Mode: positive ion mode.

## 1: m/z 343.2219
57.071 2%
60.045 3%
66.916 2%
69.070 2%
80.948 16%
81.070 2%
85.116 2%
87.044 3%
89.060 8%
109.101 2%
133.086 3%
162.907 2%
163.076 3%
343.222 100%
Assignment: Tentative composition C20H32NaO3+. This scan alone may not settle the call. Retention 5.0 min.
Peak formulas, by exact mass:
  57.071 C4H9+
  69.070 C5H9+
  81.070 C6H9+
  87.044 C4H7O2+
  109.101 C8H13+
  163.076 C10H11O2+
  343.222 C20H32NaO3+ precursor

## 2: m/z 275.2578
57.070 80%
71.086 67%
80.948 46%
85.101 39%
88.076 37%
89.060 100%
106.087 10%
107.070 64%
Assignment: [M+H]+ of C16H34O3; a weak lead is 2-(2-dodecoxyethoxy)ethanol, CCCCCCCCCCCCOCCOCCO or something close to it. Likely class: Organooxygen compounds. Retention 5.0 min.
Chance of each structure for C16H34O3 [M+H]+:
  2-(2-dodecoxyethoxy)ethanol, CCCCCCCCCCCCOCCOCCO, p=63%
  3-dodecoxy-2-methoxypropan-1-ol, CCCCCCCCCCCCOCC(CO)OC, p=9%
  not listed, p=28%
Peak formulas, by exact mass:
  57.070 C4H9+
  71.086 C5H11+
  85.101 C6H13+
  107.070 C4H11O3+

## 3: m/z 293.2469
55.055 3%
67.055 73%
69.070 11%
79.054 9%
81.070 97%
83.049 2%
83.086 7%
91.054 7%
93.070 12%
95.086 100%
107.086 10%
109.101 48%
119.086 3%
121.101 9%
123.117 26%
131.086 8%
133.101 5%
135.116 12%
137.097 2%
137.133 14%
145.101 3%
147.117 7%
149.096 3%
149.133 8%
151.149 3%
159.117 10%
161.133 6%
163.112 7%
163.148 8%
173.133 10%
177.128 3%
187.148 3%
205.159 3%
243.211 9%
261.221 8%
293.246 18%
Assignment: A weak lead: FA 18:3 methyl ester, C19H32O2, [M+H]+. Retention 5.0 min.
Peak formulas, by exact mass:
  67.055 C5H7+
  69.070 C5H9+
  79.054 C6H7+
  81.070 C6H9+
  83.086 C6H11+
  91.054 C7H7+
  93.070 C7H9+
  95.086 C7H11+
  107.086 C8H11+
  109.101 C8H13+
  121.101 C9H13+
  123.117 C9H15+
  131.086 C10H11+
  133.101 C10H13+
  135.116 C10H15+
  137.133 C10H17+
  147.117 C11H15+
  149.133 C11H17+
  159.117 C12H15+
  161.133 C12H17+
  163.112 C11H15O+
  163.148 C12H19+
  243.211 C18H27+
  261.221 C18H29O+
  293.246 C19H33O2+ precursor

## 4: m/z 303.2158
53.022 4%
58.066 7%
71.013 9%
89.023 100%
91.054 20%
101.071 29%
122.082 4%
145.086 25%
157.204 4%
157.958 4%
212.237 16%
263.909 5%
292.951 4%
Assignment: Tentative composition C16H31O5+. Another ion of the same compound would help confirm this. Retention 5.0 min.
Peak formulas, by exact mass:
  71.013 C3H3O2+
  89.023 C3H5O3+
  91.054 C7H7+
  145.086 C7H13O3+

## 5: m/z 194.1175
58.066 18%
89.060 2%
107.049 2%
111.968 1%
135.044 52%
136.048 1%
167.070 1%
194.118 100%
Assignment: Likely formula C11H16NO2 ([M]+, ion C11H16NO2+). Retention 5.0 min.
Chance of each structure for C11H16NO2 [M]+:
  (4-carboxyphenyl)methyl-trimethylazanium, C[N+](C)(C)Cc1ccc(C(=O)O)cc1, p=57%
  (3-carboxyphenyl)methyl-trimethylazanium, C[N+](C)(C)Cc1cccc(C(=O)O)c1, p=6%
  not listed, p=37%
Peak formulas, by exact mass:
  58.066 C3H8N+
  135.044 C8H7O2+
  194.118 C11H16NO2+ precursor

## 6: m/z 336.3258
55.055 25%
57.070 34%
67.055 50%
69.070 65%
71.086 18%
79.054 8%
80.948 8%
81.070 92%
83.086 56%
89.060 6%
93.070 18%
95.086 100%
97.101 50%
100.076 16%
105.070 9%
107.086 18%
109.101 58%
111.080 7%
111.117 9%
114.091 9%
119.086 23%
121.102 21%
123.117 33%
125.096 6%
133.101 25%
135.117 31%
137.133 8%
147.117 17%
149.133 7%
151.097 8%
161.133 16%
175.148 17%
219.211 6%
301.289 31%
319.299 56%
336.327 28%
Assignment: A weak lead: FA 22:2 amide, C22H41NO, [M+H]+. Retention 5.0 min.
Peak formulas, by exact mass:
  55.055 C4H7+
  57.070 C4H9+
  67.055 C5H7+
  69.070 C5H9+
  71.086 C5H11+
  79.054 C6H7+
  81.070 C6H9+
  83.086 C6H11+
  93.070 C7H9+
  95.086 C7H11+
  97.101 C7H13+
  100.076 C5H10NO+
  105.070 C8H9+
  107.086 C8H11+
  109.101 C8H13+
  111.080 C7H11O+
  111.117 C8H15+
  114.091 C6H12NO+
  119.086 C9H11+
  121.102 C9H13+
  123.117 C9H15+
  125.096 C8H13O+
  133.101 C10H13+
  135.117 C10H15+
  137.133 C10H17+
  147.117 C11H15+
  149.133 C11H17+
  161.133 C12H17+
  175.148 C13H19+
  219.211 C16H27+
  301.289 C22H37+
  319.299 C22H39O+
  336.327 C22H42NO+ precursor

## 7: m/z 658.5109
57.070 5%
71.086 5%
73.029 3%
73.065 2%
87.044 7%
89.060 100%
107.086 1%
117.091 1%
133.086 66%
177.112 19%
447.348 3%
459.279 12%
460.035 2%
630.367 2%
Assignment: Likely formula C33H68O11 ([M+NH4]+, ion C33H72NO11+). Likely class: Organooxygen compounds. Retention 5.0 min.
Chance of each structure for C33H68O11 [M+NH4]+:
  C13-Alcohol-10-ethoxylate, CCCCCCCCCCCCCOCCOCCOCCOCCOCCOCCOCCOCCOCCOCCO, p=23%
  CCCCCCCCCCCC(C)OCCOCCOCCOCCOCCOCCOCCOCCOCCOCCO, p=20%
  CC(C)CCCCCCCCCCOCCOCCOCCOCCOCCOCCOCCOCCOCCOCCO, p=5%
  not listed, p=52%
Peak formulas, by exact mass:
  57.070 C4H9+
  71.086 C5H11+
  87.044 C4H7O2+
  89.060 C4H9O2+
  133.086 C6H13O3+
  177.112 C8H17O4+
  459.279 C20H43O11+

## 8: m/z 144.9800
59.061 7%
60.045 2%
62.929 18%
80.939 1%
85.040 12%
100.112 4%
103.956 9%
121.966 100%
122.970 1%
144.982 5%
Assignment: Reads as inorganic or metal-containing ion. This scan alone may not settle the call. Retention 5.1 min.

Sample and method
Source given for the study: environmental samples
MS platform: Q Exactive
Preparation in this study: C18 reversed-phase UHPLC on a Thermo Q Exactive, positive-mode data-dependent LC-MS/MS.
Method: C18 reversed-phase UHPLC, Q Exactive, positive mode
Study: EMP 500 Metabolomics
